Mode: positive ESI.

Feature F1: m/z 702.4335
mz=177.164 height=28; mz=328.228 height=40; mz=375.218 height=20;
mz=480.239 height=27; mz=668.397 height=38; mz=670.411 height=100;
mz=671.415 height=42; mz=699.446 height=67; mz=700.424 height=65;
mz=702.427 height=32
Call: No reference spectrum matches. No formula scored well. Elutes at 16.9 min.

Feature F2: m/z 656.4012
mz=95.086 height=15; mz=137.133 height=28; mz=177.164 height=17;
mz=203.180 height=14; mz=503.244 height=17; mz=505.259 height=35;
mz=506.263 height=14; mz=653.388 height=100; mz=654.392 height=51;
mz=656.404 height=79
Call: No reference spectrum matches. No formula scored well. Fragments with one fitting formula: 95.086 C7H11+. Elutes at 16.9 min.

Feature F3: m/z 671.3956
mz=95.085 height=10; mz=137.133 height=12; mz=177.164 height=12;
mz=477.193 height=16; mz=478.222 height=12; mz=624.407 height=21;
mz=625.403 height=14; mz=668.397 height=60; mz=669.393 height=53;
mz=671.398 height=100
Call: Ion formula probably C42H55O7+. Elutes at 17.0 min.

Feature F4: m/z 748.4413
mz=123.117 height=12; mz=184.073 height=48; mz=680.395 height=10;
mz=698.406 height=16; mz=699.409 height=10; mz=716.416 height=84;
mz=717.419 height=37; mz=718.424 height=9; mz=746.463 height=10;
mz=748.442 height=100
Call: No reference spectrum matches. Formula candidates: C37H67NO12P+ (92% of fragment height). Losses from the precursor: CH4O to 716.416. Fragments with one fitting formula: 123.117 C9H15+. Elutes at 17.0 min.

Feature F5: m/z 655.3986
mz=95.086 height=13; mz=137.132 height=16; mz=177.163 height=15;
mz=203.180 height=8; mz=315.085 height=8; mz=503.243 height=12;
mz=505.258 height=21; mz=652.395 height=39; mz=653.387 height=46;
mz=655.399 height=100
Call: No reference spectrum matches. No formula scored well. Fragments with one fitting formula: 95.086 C7H11+. Elutes at 17.0 min.

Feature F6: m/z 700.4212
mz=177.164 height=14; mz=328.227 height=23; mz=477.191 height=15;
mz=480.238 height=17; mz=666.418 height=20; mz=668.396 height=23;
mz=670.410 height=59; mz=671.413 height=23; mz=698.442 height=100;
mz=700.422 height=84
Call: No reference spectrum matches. No formula scored well. Losses from the precursor: CH2O to 670.410, CH4O to 668.396. Elutes at 17.0 min.

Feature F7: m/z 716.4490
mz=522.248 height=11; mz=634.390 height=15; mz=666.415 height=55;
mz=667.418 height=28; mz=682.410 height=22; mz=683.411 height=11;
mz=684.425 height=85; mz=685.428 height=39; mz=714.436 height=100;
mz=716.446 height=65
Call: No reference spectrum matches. No formula scored well. Losses from the precursor: CH4O to 684.425. Elutes at 17.0 min.

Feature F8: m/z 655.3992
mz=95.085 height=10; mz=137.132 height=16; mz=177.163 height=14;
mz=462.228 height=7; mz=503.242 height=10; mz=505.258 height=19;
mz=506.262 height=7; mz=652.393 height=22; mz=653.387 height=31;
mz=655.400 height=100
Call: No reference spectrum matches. No formula scored well. Fragments with one fitting formula: 95.085 C7H11+. Elutes at 17.0 min.

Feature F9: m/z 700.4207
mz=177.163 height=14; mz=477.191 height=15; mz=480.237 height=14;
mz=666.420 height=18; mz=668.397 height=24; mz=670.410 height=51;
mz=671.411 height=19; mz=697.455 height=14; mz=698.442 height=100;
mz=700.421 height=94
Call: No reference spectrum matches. No formula scored well. Losses from the precursor: CH2O to 670.410. Elutes at 17.0 min.

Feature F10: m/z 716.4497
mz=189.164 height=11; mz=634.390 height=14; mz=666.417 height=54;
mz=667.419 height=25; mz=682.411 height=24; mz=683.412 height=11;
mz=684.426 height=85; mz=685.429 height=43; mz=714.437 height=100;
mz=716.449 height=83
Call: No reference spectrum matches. Formula candidates: C44H62NO7+ (93% of fragment height). Losses from the precursor: CH4O to 684.426. Elutes at 17.0 min.

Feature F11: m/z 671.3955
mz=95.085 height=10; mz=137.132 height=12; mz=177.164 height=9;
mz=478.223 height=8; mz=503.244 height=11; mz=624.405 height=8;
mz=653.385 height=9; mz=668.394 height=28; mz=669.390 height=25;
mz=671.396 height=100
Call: Ion formula probably C42H55O7+. (p = 0.60). Elutes at 17.0 min.
Fragment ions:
95.085 C7H11+
503.244 C31H35O6+ (C11H20O lost)
653.385 C42H53O6+ (H2O lost)

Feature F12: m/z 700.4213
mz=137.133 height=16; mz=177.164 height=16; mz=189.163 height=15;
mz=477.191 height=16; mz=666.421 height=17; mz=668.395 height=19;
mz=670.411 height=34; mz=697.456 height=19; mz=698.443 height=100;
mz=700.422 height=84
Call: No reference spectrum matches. No formula scored well. Losses from the precursor: CH2O to 670.411, CH4O to 668.395. Elutes at 17.1 min.

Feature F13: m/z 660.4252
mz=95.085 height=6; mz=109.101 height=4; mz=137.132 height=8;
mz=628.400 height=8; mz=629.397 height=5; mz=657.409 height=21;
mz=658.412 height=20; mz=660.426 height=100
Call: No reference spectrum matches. No formula scored well. Losses from the precursor: CH4O to 628.400. Fragments with one fitting formula: 109.101 C8H13+. Elutes at 17.1 min.

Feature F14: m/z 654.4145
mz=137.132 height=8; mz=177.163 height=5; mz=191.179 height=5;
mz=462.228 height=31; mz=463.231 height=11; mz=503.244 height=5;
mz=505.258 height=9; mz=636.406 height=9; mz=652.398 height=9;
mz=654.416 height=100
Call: Ion formula probably C42H56NO5+. (p = 0.86). Elutes at 17.1 min.
Fragment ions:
191.179 C14H23+
462.228 C28H32NO5+ (C14H24 lost)
636.406 C42H54NO4+ (H2O lost)
654.416 precursor

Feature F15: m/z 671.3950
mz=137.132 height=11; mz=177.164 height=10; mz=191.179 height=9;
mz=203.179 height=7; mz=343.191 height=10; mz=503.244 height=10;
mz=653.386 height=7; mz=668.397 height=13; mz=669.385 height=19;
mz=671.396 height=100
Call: Ion formula probably C42H55O7+. (p = 0.60). Elutes at 17.1 min.
Fragment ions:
191.179 C14H23+
203.179 C15H23+
343.191 C21H27O4+
503.244 C31H35O6+ (C11H20O lost)
653.386 C42H53O6+ (H2O lost)
671.396 precursor

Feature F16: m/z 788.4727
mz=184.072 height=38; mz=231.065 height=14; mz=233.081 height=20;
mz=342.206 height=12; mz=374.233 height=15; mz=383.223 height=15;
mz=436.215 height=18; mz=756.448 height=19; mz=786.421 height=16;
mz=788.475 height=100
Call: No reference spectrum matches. No formula scored well. Losses from the precursor: CH4O to 756.448. Elutes at 17.1 min.

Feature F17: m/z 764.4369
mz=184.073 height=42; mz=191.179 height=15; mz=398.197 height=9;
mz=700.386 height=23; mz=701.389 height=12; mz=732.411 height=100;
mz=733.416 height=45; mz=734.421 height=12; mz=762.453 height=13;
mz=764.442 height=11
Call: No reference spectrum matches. No formula scored well. Losses from the precursor: CH4O to 732.411. Elutes at 17.1 min.

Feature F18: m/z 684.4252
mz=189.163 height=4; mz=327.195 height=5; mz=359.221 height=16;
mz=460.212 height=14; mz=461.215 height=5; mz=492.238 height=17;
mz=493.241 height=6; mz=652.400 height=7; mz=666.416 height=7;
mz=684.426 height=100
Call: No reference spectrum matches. Formula candidates: C43H58NO6+ (88% of fragment height). If C43H58NO6+: main product ions: 666.416 C43H56NO5+, 652.400 C42H54NO5+, 492.238 C29H34NO6+, 460.212 C28H30NO5+, 359.221 C22H31O4+, 327.195 C21H27O3+, 189.163 C14H21+. Losses from the precursor: H2O to 666.416, CH4O to 652.400. Elutes at 17.2 min.

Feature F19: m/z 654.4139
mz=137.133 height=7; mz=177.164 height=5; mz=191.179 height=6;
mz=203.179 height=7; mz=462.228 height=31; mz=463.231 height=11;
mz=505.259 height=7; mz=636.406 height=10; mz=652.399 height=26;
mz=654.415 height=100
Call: Ion formula probably C42H56NO5+. (p = 0.86). Elutes at 17.2 min.
Fragment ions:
191.179 C14H23+
203.179 C15H23+
462.228 C28H32NO5+ (C14H24 lost)
636.406 C42H54NO4+ (H2O lost)
654.415 precursor

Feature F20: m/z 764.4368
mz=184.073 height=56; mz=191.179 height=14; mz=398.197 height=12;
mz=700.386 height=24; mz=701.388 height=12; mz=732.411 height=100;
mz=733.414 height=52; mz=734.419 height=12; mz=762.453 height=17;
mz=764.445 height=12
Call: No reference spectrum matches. No formula scored well. Losses from the precursor: CH4O to 732.411. Elutes at 17.2 min.

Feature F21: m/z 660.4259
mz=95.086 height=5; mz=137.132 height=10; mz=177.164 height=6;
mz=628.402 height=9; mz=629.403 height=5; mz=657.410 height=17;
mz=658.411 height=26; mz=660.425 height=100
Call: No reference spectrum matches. No formula scored well. Losses from the precursor: CH4O to 628.402. Fragments with one fitting formula: 95.086 C7H11+. Elutes at 17.2 min.

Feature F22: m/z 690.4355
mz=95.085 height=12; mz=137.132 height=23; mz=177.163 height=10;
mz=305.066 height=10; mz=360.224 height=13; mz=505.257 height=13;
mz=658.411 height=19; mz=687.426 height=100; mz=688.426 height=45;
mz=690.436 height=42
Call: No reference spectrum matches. No formula scored well. Losses from the precursor: CH4O to 658.411. Fragments with one fitting formula: 95.085 C7H11+. Elutes at 17.2 min.

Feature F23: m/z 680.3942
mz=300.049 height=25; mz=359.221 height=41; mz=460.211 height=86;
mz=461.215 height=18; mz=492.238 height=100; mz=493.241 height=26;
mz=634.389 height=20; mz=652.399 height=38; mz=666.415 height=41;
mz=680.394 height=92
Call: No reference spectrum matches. Formula candidates: C43H54NO6+ (79% of fragment height). Losses from the precursor: CO to 652.399, CH2O2 to 634.389. Elutes at 17.2 min.

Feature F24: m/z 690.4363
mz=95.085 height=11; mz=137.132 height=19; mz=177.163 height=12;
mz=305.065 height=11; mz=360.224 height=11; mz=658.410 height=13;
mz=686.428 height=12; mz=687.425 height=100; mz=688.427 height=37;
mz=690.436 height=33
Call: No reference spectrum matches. No formula scored well. Losses from the precursor: CH4O to 658.410. Fragments with one fitting formula: 95.085 C7H11+. Elutes at 17.2 min.

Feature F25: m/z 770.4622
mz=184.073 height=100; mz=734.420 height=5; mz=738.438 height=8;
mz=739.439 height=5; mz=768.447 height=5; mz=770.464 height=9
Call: Ion formula probably C40H69NO11P+. (p = 0.56). Elutes at 17.2 min.
Fragment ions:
184.073 C5H15NO4P+
738.438 C39H65NO10P+ (CH4O lost)
770.464 precursor

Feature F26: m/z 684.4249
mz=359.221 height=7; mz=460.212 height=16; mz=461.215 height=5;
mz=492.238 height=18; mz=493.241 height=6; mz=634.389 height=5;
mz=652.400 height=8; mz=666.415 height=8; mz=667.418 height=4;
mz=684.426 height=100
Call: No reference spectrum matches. Formula candidates: C43H58NO6+ (97% of fragment height). Losses from the precursor: H2O to 666.415, CH4O to 652.400. Elutes at 17.2 min.

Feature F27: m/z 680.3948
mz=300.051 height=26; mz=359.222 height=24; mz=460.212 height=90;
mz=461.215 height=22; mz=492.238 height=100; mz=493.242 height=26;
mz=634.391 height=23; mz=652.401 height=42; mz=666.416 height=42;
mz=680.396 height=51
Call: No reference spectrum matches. No formula scored well. Losses from the precursor: CO to 652.401, CH2O2 to 634.391. Elutes at 17.2 min.

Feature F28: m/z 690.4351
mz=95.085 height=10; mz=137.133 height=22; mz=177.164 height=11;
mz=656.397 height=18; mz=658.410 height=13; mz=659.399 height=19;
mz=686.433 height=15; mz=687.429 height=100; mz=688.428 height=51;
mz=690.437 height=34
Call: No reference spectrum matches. No formula scored well. Losses from the precursor: CH4O to 658.410. Fragments with one fitting formula: 95.085 C7H11+. Elutes at 17.2 min.

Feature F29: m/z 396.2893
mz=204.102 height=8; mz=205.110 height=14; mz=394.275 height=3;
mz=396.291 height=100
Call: Ion formula probably C26H38NO2+. (p = 0.56). Elutes at 17.3 min.
Fragment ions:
204.102 C12H14NO2+ (C14H24 lost)
396.291 precursor

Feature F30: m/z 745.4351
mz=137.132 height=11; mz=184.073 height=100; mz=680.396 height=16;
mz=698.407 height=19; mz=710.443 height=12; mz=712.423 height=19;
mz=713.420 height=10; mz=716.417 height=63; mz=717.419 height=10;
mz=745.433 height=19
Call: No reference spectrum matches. No formula scored well. Elutes at 17.3 min.

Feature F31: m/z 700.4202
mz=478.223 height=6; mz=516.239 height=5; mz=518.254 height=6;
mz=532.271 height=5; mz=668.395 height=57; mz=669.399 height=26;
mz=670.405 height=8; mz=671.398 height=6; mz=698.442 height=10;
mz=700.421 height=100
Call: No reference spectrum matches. Formula candidates: C43H58NO7+ (94% of fragment height). Losses from the precursor: CH4O to 668.395. Elutes at 17.3 min.

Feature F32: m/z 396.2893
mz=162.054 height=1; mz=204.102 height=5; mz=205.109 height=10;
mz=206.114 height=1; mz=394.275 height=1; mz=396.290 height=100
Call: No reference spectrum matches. Formula candidates: C26H38NO2+ (88% of fragment height). Top candidate: [M+H]+ of C26H37NO2. If C26H38NO2+: fragment formulas: 204.102 C12H14NO2+, 162.054 C9H8NO2+. Elutes at 17.3 min.

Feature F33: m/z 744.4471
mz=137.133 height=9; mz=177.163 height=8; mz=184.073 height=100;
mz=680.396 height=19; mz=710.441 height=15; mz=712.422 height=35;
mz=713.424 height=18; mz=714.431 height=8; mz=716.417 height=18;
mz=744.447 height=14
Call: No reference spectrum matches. Formula candidates: C45H62NO8+ (100% of fragment height). Losses from the precursor: C2H4 to 716.417, CH4O to 712.422. Elutes at 17.3 min.

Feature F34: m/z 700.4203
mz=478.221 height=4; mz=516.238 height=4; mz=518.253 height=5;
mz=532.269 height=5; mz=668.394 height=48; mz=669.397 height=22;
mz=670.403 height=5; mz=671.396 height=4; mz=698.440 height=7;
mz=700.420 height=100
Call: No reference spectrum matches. Formula candidates: C43H58NO7+ (94% of fragment height). Losses from the precursor: CH4O to 668.394. Elutes at 17.3 min.

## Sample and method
Organism or sample type: Ircinia (sponge)
Study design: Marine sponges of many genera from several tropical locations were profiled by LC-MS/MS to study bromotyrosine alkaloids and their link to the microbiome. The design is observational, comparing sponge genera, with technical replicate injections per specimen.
Setting: Solomon Islands
Material: frozen sponge tissue
Extract: dichloromethane-methanol (1:1)
Method: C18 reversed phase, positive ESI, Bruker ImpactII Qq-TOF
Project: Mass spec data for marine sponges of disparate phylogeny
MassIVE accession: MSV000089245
